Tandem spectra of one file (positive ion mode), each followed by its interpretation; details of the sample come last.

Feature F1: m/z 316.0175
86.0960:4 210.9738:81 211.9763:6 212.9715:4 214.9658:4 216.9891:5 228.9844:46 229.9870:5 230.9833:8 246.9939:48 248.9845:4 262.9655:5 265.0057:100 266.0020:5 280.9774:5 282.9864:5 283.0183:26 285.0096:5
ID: Ranked ion formulas (unconfirmed): C16H8ClFNO3+ 0.35. Observed at 2.0 min.

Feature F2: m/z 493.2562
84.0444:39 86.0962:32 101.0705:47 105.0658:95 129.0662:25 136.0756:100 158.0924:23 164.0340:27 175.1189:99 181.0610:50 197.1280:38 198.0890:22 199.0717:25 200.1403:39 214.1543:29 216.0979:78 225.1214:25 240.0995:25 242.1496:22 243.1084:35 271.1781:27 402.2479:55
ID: Small ions: 158.0924 C6H12N3O2+, 136.0756 C8H10NO+, 129.0662 C5H9N2O2+, 105.0658 C3H9N2O2+, 101.0705 C4H9N2O+, 86.0962 C5H12N+, 84.0444 C4H6NO+. Often a marker: 136.0756 (tyrosine immonium), 86.0962 (leucine or isoleucine immonium), 84.0444 (glutamate or glutamine fragment); isomers are possible. Observed at 3.1 min.

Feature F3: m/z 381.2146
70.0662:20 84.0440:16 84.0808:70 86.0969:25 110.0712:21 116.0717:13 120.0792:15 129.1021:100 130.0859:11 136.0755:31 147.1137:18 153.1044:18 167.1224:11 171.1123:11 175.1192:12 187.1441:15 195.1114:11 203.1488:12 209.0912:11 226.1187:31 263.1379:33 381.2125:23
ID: Small ions: 136.0755 C8H10NO+, 129.1021 C6H13N2O+, 110.0712 C5H8N3+, 86.0969 C5H12N+, 84.0808 C5H10N+, 84.0440 C4H6NO+. Often a marker: 136.0755 (tyrosine immonium), 110.0712 (histidine immonium), 86.0969 (leucine or isoleucine immonium); isomers are possible. Observed at 3.1 min.

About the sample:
Species: Acinonyx jubatus
Acquired on: maXis
Preparation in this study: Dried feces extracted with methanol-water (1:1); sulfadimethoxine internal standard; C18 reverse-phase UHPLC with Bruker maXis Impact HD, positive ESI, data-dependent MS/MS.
Material: feces
Health: unhealthy
Method: C18 positive ESI maXis
Treatment: original diet (Special Beef)
Title: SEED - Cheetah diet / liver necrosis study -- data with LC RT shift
